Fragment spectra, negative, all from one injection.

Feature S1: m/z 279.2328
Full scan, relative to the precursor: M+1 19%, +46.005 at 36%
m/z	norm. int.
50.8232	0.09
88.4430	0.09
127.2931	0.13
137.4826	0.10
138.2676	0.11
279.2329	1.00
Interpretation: Tentative composition C18H31O2-. A better scan would help confirm this. Elutes at 11.5 min. Collision energy 30.

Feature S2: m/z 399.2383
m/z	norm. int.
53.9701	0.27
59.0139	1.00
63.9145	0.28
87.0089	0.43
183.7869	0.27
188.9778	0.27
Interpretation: Tentative composition C21H35O7-. Confidence 0.79. The spectrum may be mixed. Elutes at 11.6 min. Collision energy 30.
Fragment ions: 59.0139: C2H3O2- | 87.0089: C3H3O3-

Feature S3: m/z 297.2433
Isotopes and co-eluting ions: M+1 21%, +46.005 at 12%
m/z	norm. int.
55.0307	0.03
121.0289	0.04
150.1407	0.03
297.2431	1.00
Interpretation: Tentative composition C18H33O3-. Elutes at 11.6 min. Collision energy 30.

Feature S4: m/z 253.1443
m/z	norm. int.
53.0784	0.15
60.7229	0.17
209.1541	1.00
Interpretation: Likely formula C14H22O4 ([M-H]-, ion C14H21O4-). Confidence 0.83. The spectrum may be mixed. Elutes at 11.5 min. Collision energy 30.
Fragment ions: 209.1541: C13H21O2- (CO2 lost)

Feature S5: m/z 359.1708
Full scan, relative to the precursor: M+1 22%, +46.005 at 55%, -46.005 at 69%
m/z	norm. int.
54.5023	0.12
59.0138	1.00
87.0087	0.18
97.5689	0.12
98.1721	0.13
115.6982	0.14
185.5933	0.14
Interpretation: Ion formula C17H27O8-; adduct and structure open. Confidence 0.97. Elutes at 11.6 min. Collision energy 30.
Fragment ions: 59.0138: C2H3O2- | 87.0087: C3H3O3-

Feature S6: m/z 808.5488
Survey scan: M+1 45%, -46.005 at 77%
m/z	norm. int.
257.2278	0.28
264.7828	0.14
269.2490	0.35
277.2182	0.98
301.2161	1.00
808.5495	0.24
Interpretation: Tentative composition C45H79NO9P-. Likely class: Glycerophospholipids. Confidence 0.82. Elutes at 11.5 min. Collision energy 30.
Fragment ions: 257.2278: C19H29- | 269.2490: C17H33O2- | 277.2182: C18H29O2- | 808.5495: C45H79NO9P- precursor

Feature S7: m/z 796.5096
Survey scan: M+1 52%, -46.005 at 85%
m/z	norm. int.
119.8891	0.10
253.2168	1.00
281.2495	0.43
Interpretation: Tentative composition C41H76NNaO10P-. Another ion of the same compound would help confirm this. Confidence 0.57. Elutes at 11.6 min. Collision energy 30.
Fragment ions: 253.2168: C16H29O2- | 281.2495: C18H33O2-

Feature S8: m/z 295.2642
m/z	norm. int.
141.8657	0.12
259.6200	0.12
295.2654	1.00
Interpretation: Tentative composition C19H35O2-. A better scan would help confirm this. The spectrum may be mixed. Elutes at 11.5 min. Collision energy 30.

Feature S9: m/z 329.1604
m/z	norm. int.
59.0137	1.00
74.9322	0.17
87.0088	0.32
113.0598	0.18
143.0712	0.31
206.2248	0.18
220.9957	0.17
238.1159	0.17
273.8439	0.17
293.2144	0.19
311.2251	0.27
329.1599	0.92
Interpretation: Tentative composition C16H25O7-. A better scan would help confirm this. Confidence 0.88. The spectrum may be mixed. Elutes at 11.6 min. Collision energy 30.
Fragment ions: 59.0137: C2H3O2- | 87.0088: C3H3O3- | 113.0598: C6H9O2- | 143.0712: C7H11O3- | 329.1599: C16H25O7- precursor

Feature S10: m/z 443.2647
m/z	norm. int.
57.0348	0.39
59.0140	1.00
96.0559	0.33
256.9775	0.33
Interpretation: Tentative composition C23H39O8-. A better scan would help confirm this. Confidence 0.85. The spectrum may be mixed. Elutes at 11.5 min. Collision energy 30.
Fragment ions: 57.0348: C3H5O- | 59.0140: C2H3O2-

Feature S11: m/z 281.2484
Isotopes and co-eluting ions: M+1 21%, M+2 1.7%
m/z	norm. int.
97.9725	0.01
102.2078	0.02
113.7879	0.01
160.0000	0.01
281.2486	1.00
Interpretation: Tentative composition C18H33O2-. Another ion of the same compound would help confirm this. Elutes at 11.5 min. Collision energy 30.

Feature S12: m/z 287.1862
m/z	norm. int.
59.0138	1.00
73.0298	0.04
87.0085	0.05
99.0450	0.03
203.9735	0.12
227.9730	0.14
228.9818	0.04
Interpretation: Tentative composition C15H27O5-. Another ion of the same compound would help confirm this. Confidence 0.65. The spectrum may be mixed. Elutes at 11.6 min. Collision energy 30.
Fragment ions: 59.0138: C2H3O2- | 87.0085: C3H3O3-

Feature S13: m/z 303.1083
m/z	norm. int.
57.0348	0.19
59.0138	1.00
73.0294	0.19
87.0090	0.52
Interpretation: Ion formula C13H19O8-; adduct and structure open. A better scan would help confirm this. Confidence 0.91. The spectrum may be mixed. Elutes at 11.6 min. Collision energy 30.
Fragment ions: 57.0348: C3H5O- | 59.0138: C2H3O2- | 73.0294: C3H5O2- | 87.0090: C3H3O3-

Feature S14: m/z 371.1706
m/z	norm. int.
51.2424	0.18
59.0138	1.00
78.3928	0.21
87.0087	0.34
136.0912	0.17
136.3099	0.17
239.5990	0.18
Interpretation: Tentative composition C18H27O8-. Confidence 0.89. The spectrum may be mixed. Elutes at 11.6 min. Collision energy 30.
Fragment ions: 59.0138: C2H3O2- | 87.0087: C3H3O3-

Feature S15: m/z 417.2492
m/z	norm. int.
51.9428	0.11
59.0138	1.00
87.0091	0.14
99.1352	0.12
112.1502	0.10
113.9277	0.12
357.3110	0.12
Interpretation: Ion formula C21H37O8-; adduct and structure open. A better scan would help confirm this. Confidence 0.93. The spectrum may be mixed. Elutes at 11.5 min. Collision energy 30.
Fragment ions: 59.0138: C2H3O2- | 87.0091: C3H3O3-

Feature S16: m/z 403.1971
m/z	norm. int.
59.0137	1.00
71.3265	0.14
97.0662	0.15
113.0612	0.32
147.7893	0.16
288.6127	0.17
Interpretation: Ion formula C19H31O9-; adduct and structure open. Confidence 0.99. The spectrum may be mixed. Elutes at 11.6 min. Collision energy 30.
Fragment ions: 59.0137: C2H3O2- | 97.0662: C6H9O- | 113.0612: C6H9O2-

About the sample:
Organism: Caenorhabditis elegans
Mass spectrometer: Thermo Orbitrap ID-X Tribrid
Study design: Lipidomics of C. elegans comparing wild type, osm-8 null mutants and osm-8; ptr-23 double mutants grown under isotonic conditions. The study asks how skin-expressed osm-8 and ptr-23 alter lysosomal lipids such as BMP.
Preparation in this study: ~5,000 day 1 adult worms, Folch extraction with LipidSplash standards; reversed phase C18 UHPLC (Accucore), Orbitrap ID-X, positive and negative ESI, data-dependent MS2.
Genotype: osm-8(dr170) mutant
Time: day 1 adult
Method: negative mode lipidomics, C18
Material: whole worms (day 1 adults)
Medium: NGM plates with OP50, 51 mM NaCl
Project: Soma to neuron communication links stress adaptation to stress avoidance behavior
